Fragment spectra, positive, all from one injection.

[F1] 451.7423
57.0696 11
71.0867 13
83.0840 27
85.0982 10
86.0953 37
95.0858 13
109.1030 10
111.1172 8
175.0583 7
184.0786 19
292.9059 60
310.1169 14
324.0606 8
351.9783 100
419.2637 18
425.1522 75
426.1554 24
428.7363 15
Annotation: No annotation. Retention time: 18.0 min.

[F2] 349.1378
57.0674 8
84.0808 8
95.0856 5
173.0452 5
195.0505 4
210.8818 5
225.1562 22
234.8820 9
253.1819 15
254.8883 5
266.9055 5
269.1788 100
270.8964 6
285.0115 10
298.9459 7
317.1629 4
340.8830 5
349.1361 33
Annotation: Neutral losses: SO3 to 269.1788. Retention time: 18.0 min.

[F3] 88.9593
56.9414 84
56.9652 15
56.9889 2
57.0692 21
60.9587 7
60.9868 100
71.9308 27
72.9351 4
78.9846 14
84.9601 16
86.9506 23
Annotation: Likely inorganic or metal-containing ion. Confidence 0.80. Retention time: 18.1 min.

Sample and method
Organism: Mus musculus
Instrument: 6545 Q-TOF LC/MS
Study design: Bronchoalveolar lavage fluid from mice with or without induced acute respiratory distress syndrome (ARDS) was profiled by untargeted LC-MS/MS. ARDS mice received sham, LPS, or engineered extracellular vesicles (IL4 or IL10) treatments, compared with healthy controls.
Preparation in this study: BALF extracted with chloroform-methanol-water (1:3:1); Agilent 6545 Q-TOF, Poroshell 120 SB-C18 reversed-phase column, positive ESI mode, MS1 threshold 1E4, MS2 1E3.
Material: bronchoalveolar lavage fluid
Extract: chloroform-methanol-water (1:3:1)
Treatment: ARDS, LPS
Latitude and longitude as deposited: 40.00 N, 83.02 W
Health: ARDS
Dataset: Untargeted metabolomics of mice BALF (treatment of ARDS with EVs) (POS mode 1E4 1E3)
